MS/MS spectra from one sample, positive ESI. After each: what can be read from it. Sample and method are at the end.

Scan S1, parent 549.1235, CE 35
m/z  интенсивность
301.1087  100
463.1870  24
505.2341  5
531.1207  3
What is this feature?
Ion formula probably C25H25O14+. This scan alone may not settle the call. Retention 51.0 min.

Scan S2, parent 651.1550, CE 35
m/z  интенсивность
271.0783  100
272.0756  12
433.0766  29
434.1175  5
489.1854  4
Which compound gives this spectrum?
Ion formula probably C29H31O17+. This scan alone may not settle the call. Some main peaks are unassigned, so the spectrum may be mixed. Retention 46.9 min.

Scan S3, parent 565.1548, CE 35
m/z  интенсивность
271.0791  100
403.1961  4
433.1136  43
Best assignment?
Ion formula probably C26H29O14+. This scan alone may not settle the call. Retention 46.7 min.

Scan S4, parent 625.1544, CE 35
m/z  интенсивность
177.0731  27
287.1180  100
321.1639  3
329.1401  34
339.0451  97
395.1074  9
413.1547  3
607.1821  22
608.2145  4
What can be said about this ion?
Ion formula probably C31H29O14+. This scan alone may not settle the call. Some main peaks are unassigned, so the spectrum may be mixed. Retention 54.4 min.

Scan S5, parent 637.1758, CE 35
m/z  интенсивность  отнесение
286.1507  8
301.0931  100  C13H17O8+
433.2231  3
505.1293  55
618.3284  4
619.3464  3
Annotation?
Ion formula probably C29H33O16+. This scan alone may not settle the call. Retention 52.8 min.
Possible structures for C29H32O16 [M+H]+ (probability): COc1ccc(-c2cc(=O)c3c(O)cc(OC4OC(COC(C)=O)C(O)C(O)C4OC4OCC(O)(CO)C4O)cc3o2)cc1O: 0.11; COc1cc(-c2cc(=O)c3c(O)cc(OC4OC(COC(C)=O)C(O)C(O)C4OC4OCC(O)(CO)C4O)cc3o2)ccc1O: 0.09; COc1ccc(-c2cc(=O)c3c(OC4OCC(O)(CO)C4O)cc(OC4OC(COC(C)=O)C(O)C(O)C4O)cc3o2)cc1O: 0.04; something else: 0.76

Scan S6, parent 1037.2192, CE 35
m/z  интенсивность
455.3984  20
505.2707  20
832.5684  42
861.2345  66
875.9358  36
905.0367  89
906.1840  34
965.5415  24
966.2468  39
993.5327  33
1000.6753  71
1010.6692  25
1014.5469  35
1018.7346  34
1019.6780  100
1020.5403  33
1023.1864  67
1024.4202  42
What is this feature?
Ion formula probably C48H45O26+. Some main peaks are unassigned, so the spectrum may be mixed. Retention 50.1 min.

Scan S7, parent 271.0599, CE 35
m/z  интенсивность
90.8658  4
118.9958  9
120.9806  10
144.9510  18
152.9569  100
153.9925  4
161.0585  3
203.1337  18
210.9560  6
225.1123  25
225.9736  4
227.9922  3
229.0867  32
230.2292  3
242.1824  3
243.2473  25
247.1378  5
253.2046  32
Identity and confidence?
Ion formula probably C15H11O5+. Possibly formed in the source. Some main peaks are unassigned, so the spectrum may be mixed. Retention 47.0 min.

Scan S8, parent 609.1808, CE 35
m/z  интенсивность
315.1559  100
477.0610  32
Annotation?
Ion formula probably C28H33O15+. This scan alone may not settle the call. Retention 49.9 min.

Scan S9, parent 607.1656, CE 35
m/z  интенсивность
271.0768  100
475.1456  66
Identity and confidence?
Ion formula probably C28H31O15+. This scan alone may not settle the call. Retention 51.7 min.

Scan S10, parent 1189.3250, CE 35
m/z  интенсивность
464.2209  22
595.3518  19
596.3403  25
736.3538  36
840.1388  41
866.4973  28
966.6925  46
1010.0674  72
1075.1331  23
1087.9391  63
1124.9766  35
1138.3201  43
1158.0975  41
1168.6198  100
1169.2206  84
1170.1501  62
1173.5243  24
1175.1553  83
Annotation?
Ion formula probably C54H61O30+. This scan alone may not settle the call. Some main peaks are unassigned, so the spectrum may be mixed. Retention 46.6 min.

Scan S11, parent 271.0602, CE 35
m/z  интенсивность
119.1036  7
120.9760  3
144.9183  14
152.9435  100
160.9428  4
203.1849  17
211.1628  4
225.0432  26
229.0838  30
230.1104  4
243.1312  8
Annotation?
Ion formula probably C15H11O5+. This scan alone may not settle the call. Some main peaks are unassigned, so the spectrum may be mixed. Retention 47.8 min.

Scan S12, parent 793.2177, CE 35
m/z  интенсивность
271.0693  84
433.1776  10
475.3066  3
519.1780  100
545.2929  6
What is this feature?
Ion formula probably C34H42NaO20+. This scan alone may not settle the call. Retention 52.4 min.

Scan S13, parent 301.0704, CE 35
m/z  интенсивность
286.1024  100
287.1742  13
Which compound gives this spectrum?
Ion formula probably C16H13O6+. This scan alone may not settle the call. Some main peaks are unassigned, so the spectrum may be mixed. Retention 46.6 min.

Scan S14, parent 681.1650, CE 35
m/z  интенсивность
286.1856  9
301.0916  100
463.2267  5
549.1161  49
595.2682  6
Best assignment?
Candidate ion formulas, none certain: C34H35O11P2+ (78% of fragment height). Retention 52.8 min.

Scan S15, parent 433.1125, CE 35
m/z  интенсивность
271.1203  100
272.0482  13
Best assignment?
Ion formula probably C21H21O10+. Possibly formed in the source. Retention 47.2 min.

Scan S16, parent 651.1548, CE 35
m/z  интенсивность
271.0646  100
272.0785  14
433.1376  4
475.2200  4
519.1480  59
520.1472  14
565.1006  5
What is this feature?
Ion formula C29H31O17+; adduct and structure open. This scan alone may not settle the call. Retention 52.7 min.

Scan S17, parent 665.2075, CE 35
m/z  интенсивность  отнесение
271.0661  100  C8H15O10+
433.0727  64
503.2443  6
What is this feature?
Ion formula probably C31H37O16+. This scan alone may not settle the call. Retention 49.5 min.

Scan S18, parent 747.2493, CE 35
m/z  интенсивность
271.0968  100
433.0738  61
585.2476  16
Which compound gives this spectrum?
Candidate ion formulas, none certain: C34H44NaO17+ (82% of fragment height). Retention 55.2 min.

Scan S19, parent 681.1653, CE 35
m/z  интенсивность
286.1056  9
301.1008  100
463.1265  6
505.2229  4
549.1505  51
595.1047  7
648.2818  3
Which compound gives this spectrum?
Candidate ion formulas, none certain: C22H39N2O18P2+ (88% of fragment height). Retention 48.8 min.

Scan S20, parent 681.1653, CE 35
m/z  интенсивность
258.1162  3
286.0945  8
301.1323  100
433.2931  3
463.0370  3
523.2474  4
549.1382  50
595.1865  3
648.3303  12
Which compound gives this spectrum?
Ion formula probably C30H33O18+. This scan alone may not settle the call. Some main peaks are unassigned, so the spectrum may be mixed. Retention 49.2 min.

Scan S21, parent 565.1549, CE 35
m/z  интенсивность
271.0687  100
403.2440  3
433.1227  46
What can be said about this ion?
Ion formula probably C26H29O14+. This scan alone may not settle the call. Retention 47.1 min.

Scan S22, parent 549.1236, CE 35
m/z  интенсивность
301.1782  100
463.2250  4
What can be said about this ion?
Ion formula probably C25H25O14+. This scan alone may not settle the call. Retention 51.5 min.

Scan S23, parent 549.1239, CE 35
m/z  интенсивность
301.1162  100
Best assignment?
Ion formula probably C25H25O14+. This scan alone may not settle the call. Some main peaks are unassigned, so the spectrum may be mixed. Retention 51.6 min.

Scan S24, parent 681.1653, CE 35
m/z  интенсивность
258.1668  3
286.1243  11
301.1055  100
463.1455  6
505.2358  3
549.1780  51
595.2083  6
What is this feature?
Ion formula probably C30H33O18+. This scan alone may not settle the call. Retention 52.2 min.

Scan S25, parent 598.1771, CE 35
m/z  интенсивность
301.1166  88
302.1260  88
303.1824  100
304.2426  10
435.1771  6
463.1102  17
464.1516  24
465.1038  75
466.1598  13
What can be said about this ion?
Candidate ion formulas, none certain: C18H36N3O17S+ (100% of fragment height). Retention 46.6 min.

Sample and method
Listed for the study as a whole: Petroselinum crispum, blank sample
Mass spectrometer: LTQ-FT (Thermo Fisher Scientific)
Run details: tissue: shoot; treatment: cultivation shelf grown, 34S labeled; cultivar: Paramount
Study: LC-MS analysis of parsley
Repository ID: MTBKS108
